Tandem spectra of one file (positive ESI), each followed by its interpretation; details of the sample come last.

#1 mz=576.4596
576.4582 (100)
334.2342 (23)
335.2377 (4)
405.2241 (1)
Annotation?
Ion formula probably C33H63NNaO5+. Confidence 0.81. Retention 13.1 min.
Possible structures for C33H63NO5 [M+Na]+ (probability): Topostin B-553, CCCCCCCCCCCCCC(CC(=O)NCC(=O)O)OC(=O)CCCCCCCCCCCC(C)C 0.13; something else 0.87
Peak assignments: m/z 576.4582 C33H63NNaO5+ (precursor); m/z 334.2342 C18H33NNaO3+

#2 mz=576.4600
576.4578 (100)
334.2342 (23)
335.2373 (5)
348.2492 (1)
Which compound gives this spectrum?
Likely NAGly 15:0/16:0, CCCCCCCCCCCCCCC(=O)OC(CCCCCCCC)CCCCCCC(=O)NCC(=O)O or a close isomer (C33H63NO5, [M+Na]+). Class: Carboxylic acids and derivatives. Confidence 0.89. Retention 13.1 min.
Possible structures for C33H63NO5 [M+Na]+ (probability): Topostin B-553, CCCCCCCCCCCCCC(CC(=O)NCC(=O)O)OC(=O)CCCCCCCCCCCC(C)C 0.29; NAGly 15:0/16:0, CCCCCCCCCCCCCCC(=O)OC(CCCCCCCC)CCCCCCC(=O)NCC(=O)O 0.26; CC(C)CCCCCCCCCCCC(=O)OC(CCCCCCCCCCC(C)C)CC(=O)NCC(=O)O 0.08; CC(C)CCCCCCCCCCCC(CC(=O)NCC(=O)O)OC(=O)CCCCCCCCCCC(C)C 0.05; something else 0.32
Peak assignments: m/z 576.4578 C33H63NNaO5+ (precursor); m/z 348.2492 C19H35NNaO3+; m/z 334.2342 C18H33NNaO3+

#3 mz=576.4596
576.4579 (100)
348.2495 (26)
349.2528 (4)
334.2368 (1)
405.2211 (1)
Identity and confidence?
Ion C33H63NNaO5+, likely [M+Na]+ of C33H63NO5; structure open. Class: Carboxylic acids and derivatives. Confidence 0.99. Retention 13.4 min.
Possible structures for C33H63NO5 [M+Na]+ (probability): CC(C)CCCCCCCCCCCC(CC(=O)NCC(=O)O)OC(=O)CCCCCCCCCCC(C)C 0.19; 2-(9-tetradecanoyloxyheptadecanoylamino)acetic acid, CCCCCCCCCCCCCC(=O)OC(CCCCCCCC)CCCCCCCC(=O)NCC(=O)O 0.09; CCCCCCCCCCCCCC(=O)OC(CCCCCCCCCCCC(C)C)CC(=O)NCC(=O)O 0.04; something else 0.68
Peak assignments: m/z 576.4579 C33H63NNaO5+ (precursor); m/z 348.2495 C19H35NNaO3+

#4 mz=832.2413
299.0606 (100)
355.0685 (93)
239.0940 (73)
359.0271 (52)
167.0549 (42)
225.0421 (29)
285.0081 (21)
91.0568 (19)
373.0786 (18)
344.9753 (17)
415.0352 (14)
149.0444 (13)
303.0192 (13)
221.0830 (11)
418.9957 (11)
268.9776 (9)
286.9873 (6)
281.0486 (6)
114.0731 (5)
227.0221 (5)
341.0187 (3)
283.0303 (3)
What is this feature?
Reads as siloxane background ion. Confidence 0.95. Retention 13.5 min.

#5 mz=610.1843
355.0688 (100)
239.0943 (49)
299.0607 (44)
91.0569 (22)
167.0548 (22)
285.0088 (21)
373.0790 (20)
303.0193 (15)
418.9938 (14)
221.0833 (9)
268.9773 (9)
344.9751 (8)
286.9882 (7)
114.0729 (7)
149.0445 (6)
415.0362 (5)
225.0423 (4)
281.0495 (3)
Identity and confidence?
Reads as siloxane background ion. Confidence 0.95. Retention 13.7 min.

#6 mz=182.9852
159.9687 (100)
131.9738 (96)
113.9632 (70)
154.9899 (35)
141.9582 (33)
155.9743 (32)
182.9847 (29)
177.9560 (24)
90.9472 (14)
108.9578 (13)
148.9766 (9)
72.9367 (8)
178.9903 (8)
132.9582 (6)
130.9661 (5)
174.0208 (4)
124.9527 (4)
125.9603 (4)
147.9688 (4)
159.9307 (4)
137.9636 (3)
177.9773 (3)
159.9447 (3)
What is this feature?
Reads as inorganic or metal-containing ion. Confidence 0.80. Retention 14.0 min.

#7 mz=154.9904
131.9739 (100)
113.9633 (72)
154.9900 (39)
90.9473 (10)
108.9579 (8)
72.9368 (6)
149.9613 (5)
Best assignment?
Reads as inorganic or metal-containing ion. Confidence 0.80. Retention 14.0 min.

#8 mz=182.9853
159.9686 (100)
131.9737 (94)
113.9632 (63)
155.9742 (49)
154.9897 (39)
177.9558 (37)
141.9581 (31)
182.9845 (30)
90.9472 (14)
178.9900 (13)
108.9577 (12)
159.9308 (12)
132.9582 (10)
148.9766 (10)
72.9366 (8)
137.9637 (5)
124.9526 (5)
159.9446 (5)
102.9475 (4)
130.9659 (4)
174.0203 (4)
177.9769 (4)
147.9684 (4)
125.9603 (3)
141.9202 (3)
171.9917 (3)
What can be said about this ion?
Reads as inorganic or metal-containing ion. Confidence 0.80. Retention 14.0 min.

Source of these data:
Source given for the study: environmental samples
Acquired on: LTQ Orbitrap Elite
This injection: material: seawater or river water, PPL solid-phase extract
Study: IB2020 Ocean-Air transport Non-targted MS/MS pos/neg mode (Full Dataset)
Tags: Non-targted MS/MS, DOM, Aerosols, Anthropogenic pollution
